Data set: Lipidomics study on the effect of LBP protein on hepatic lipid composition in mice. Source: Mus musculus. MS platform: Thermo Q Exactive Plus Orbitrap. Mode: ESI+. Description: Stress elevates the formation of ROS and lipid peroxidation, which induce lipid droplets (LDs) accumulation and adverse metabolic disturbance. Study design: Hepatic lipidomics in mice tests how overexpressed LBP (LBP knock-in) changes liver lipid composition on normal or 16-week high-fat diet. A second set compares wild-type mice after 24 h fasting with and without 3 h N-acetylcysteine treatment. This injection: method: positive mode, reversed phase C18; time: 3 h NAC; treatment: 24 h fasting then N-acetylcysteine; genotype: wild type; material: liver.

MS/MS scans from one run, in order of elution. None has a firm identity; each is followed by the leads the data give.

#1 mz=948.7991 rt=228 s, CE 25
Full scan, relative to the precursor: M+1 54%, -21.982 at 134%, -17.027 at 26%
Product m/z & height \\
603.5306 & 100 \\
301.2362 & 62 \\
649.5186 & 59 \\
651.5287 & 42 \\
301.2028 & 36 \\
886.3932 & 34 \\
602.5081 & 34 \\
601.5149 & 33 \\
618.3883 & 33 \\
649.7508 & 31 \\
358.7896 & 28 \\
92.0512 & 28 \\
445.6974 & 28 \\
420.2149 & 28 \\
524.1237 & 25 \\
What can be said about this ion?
Ion formula C61H106NO6+; adduct and structure open.

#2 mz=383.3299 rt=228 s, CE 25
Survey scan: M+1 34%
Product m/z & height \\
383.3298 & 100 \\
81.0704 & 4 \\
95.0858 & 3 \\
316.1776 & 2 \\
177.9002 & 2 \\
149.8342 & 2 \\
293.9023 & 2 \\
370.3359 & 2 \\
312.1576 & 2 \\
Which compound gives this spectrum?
Ion formula probably C27H43O+.

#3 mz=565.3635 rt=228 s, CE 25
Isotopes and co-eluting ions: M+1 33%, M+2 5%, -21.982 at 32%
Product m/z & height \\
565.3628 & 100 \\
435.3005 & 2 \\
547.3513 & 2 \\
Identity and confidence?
Likely formula C29H54N2O5S ([M+Na]+, ion C29H54N2NaO5S+). Likely class: Fatty Acyls. Another ion of the same compound would help confirm this. Estimated probability 0.89.

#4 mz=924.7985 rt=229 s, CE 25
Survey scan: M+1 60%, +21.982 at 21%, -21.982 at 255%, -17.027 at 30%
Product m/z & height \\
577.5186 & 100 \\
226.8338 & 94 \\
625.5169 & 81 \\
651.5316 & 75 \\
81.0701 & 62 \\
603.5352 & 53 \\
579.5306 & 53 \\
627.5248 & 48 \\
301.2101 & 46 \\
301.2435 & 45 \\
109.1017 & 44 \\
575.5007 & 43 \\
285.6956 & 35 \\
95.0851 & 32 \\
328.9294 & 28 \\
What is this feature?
Ion formula C59H106NO6+; adduct and structure open.

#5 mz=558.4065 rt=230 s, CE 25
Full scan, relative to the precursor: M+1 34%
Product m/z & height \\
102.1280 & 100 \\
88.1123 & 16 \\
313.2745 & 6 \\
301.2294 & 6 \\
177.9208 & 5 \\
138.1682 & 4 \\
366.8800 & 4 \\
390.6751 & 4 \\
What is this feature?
Small ions: 102.1280 C6H16N+, 88.1123 C5H14N+. Ranked ion formulas (unconfirmed): C34H57NO3P+ (69% of fragment height).

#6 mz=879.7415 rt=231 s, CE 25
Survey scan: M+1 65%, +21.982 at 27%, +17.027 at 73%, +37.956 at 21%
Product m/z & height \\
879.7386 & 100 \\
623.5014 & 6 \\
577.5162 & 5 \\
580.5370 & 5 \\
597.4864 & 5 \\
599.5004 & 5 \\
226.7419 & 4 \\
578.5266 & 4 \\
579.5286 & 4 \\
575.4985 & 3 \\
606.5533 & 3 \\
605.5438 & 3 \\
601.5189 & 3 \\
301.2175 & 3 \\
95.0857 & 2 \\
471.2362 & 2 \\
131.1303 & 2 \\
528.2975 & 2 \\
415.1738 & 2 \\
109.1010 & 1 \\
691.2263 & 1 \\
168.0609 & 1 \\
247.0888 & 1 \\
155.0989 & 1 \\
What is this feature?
Likely formula C55H100O6 ([M+Na]+, ion C55H100NaO6+). Likely class: Glycerolipids. This scan alone may not settle the call. Estimated probability 0.87.
Fragment ions: 95.0857 C7H11+; 109.1010 C8H13+; 301.2175 C20H29O2+; 577.5162 C35H70NaO4+; 599.5004 C37H68NaO4+; 623.5014 C39H68NaO4+; 879.7386 C55H100NaO6+ (precursor)

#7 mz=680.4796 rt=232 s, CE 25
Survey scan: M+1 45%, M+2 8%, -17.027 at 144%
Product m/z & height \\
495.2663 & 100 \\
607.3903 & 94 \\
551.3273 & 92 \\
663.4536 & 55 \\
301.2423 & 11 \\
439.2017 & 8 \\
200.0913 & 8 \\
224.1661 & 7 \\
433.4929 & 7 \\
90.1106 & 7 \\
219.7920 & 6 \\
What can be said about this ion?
Likely Tris(2,4-di-tert-butylphenyl)phosphate, CC(C)(C)c1ccc(OP(=O)(Oc2ccc(C(C)(C)C)cc2C(C)(C)C)Oc2ccc(C(C)(C)C)cc2C(C)(C)C)c(C(C)(C)C)c1 or a close isomer (C42H63O4P, [M+NH4]+). Likely class: Organic phosphoric acids and derivatives. Estimated probability 0.75.
Fragment ions: 495.2663 C30H40O4P+; 551.3273 C34H48O4P+; 607.3903 C38H56O4P+ loss of C4H11N; 663.4536 C42H64O4P+ loss of NH3
Ranked candidates for C42H63O4P [M+NH4]+: 0.35 Tris(2,4-di-tert-butylphenyl)phosphate, CC(C)(C)c1ccc(OP(=O)(Oc2ccc(C(C)(C)C)cc2C(C)(C)C)Oc2ccc(C(C)(C)C)cc2C(C)(C)C)c(C(C)(C)C)c1; 0.04 tris(3,5-ditert-butylphenyl) phosphate, CC(C)(C)c1cc(OP(=O)(Oc2cc(C(C)(C)C)cc(C(C)(C)C)c2)Oc2cc(C(C)(C)C)cc(C(C)(C)C)c2)cc(C(C)(C)C)c1; 0.61 not listed

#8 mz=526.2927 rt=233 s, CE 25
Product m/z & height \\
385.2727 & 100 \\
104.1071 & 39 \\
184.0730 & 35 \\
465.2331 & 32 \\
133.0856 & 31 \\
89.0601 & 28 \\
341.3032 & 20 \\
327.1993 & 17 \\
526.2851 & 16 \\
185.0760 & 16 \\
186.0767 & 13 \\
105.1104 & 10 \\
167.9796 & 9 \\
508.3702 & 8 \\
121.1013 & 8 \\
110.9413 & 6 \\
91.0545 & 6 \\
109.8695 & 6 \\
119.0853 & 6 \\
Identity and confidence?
Ion formula probably C27H45NO7P+. The spectrum may be mixed.

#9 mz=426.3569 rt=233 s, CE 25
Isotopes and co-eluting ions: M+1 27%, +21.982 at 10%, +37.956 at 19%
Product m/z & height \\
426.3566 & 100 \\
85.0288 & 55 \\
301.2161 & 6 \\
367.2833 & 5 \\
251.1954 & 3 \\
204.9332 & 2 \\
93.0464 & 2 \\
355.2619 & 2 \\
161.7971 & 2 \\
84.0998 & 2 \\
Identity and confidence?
Ion formula probably C25H48NO4+. This scan alone may not settle the call. Estimated probability 0.71.
Fragment ions: 85.0288 C4H5O2+; 367.2833 C22H39O4+ loss of C3H9N; 426.3566 C25H48NO4+ (precursor)

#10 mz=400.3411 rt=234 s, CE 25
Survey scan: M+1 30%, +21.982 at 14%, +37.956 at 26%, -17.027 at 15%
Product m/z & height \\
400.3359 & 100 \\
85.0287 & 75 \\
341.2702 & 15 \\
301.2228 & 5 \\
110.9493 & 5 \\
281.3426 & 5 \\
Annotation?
Mass differences fit C3H9N to 341.2702. Ranked ion formulas (unconfirmed): C23H46NO4+ (65% of fragment height). Assuming C23H46NO4+: fragments: 341.2702 C20H37O4+, 85.0287 C4H5O2+.

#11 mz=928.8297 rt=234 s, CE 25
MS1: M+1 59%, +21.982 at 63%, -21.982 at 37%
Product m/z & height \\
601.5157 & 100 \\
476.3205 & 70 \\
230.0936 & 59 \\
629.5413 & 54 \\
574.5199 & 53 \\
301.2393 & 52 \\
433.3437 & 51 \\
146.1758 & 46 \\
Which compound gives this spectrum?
Ion formula probably C59H110NO6+.

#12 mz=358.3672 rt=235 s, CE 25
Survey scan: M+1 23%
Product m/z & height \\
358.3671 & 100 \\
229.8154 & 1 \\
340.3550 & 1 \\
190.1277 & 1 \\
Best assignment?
Ion formula probably C22H48NO2+.

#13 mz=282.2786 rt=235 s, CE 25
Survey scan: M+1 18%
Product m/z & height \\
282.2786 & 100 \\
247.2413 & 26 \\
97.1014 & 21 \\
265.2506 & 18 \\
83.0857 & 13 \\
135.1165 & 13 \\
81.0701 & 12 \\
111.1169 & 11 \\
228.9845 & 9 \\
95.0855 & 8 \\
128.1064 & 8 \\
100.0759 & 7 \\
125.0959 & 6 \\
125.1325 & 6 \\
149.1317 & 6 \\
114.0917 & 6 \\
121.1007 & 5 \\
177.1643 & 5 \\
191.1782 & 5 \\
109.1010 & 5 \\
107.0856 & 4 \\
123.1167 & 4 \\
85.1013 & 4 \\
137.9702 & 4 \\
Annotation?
A weak lead: FA 18:1 amide, C18H35NO, [M+H]+. Estimated probability 0.62.
Fragment ions: 81.0701 C6H9+; 83.0857 C6H11+; 85.1013 C6H13+; 95.0855 C7H11+; 97.1014 C7H13+; 100.0759 C5H10NO+; 107.0856 C8H11+; 109.1010 C8H13+; 111.1169 C8H15+; 114.0917 C6H12NO+; 121.1007 C9H13+; 123.1167 C9H15+; 125.0959 C8H13O+; 125.1325 C9H17+; 128.1064 C7H14NO+; 135.1165 C10H15+; 247.2413 C18H31+ loss of H2O + NH3; 282.2786 C18H36NO+ (precursor)

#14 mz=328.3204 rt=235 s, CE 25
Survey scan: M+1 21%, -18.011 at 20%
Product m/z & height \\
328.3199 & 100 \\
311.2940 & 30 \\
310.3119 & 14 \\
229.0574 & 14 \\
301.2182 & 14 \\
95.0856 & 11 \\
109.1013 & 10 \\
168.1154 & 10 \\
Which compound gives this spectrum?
Tentatively NAE 18:0, CCCCCCCCCCCCCCCCCC(=O)NCCO or a related isomer (C20H41NO2, [M+H]+). Estimated probability 0.55.
Fragment ions: 95.0856 C7H11+; 109.1013 C8H13+; 310.3119 C20H40NO+ loss of H2O; 311.2940 C20H39O2+ loss of NH3; 328.3199 C20H42NO2+ (precursor)
Ranked candidates for C20H41NO2 [M+H]+: 0.55 NAE 18:0, CCCCCCCCCCCCCCCCCC(=O)NCCO; 0.45 not listed

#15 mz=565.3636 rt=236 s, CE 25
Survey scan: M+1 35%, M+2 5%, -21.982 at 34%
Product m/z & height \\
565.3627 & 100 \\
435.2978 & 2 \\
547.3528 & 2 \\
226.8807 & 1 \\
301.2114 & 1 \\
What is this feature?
Likely formula C29H54N2O5S ([M+Na]+, ion C29H54N2NaO5S+). Likely class: Fatty Acyls. Another ion of the same compound would help confirm this. Estimated probability 0.89.
Fragment ions: 547.3528 C29H52N2NaO4S+ loss of H2O; 565.3627 C29H54N2NaO5S+ (precursor)

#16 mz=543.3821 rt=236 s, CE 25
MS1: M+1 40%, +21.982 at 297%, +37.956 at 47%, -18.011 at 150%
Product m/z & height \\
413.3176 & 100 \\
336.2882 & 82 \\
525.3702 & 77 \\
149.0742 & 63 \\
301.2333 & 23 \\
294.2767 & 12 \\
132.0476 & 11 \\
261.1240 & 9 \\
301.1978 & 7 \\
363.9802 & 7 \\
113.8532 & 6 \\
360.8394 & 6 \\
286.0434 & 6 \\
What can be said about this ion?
Ion formula probably C29H55N2O5S+. This spectrum alone may not be enough to confirm it.

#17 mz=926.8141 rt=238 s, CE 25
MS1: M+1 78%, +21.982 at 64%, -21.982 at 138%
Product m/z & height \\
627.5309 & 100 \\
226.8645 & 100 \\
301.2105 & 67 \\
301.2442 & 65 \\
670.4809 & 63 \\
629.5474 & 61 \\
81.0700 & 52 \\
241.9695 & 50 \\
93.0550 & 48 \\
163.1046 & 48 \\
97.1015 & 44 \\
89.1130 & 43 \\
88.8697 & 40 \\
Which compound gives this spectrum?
Ion formula C59H108NO6+; adduct and structure open.

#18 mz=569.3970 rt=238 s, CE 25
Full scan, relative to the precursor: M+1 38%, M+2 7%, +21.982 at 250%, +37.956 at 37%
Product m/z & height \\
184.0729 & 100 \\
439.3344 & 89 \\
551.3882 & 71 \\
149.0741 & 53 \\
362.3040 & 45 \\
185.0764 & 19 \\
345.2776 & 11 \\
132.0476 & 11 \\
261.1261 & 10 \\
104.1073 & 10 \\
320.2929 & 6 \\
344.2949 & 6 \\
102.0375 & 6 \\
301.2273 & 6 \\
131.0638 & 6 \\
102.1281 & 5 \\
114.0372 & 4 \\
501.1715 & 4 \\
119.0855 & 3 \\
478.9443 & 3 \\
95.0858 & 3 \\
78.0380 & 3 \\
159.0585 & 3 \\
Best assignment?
Mass differences fit H2O to 551.3882. Small ions: 104.1073 C5H14NO+. Ranked ion formulas (unconfirmed): C31H57N2O5S+ (83% of fragment height).

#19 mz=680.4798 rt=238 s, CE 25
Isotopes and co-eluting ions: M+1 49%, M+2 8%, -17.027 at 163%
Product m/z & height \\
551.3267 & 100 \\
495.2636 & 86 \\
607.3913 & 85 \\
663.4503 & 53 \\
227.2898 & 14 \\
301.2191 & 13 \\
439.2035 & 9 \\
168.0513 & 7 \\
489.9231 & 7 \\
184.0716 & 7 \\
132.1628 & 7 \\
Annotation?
Ion formula C42H67NO4P+; adduct and structure open. Another ion of the same compound would help confirm this.
